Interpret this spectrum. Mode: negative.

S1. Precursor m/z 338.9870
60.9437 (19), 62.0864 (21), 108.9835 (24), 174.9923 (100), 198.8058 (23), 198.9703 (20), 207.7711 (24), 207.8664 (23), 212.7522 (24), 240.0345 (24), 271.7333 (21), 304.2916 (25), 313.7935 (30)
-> Reads as inorganic or metal-containing ion. RT = 858 s CE 30.

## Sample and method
Organism: Mus musculus
Mass spectrometer: Thermo Scientific Orbitrap Fusion
Preparation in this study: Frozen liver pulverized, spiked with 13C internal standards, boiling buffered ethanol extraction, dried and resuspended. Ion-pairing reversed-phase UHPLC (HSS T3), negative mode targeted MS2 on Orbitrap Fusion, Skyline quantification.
Time: 2 days
Material: liver
Genotype: Slc25a13 knockout
Treatment: water (control)
Method: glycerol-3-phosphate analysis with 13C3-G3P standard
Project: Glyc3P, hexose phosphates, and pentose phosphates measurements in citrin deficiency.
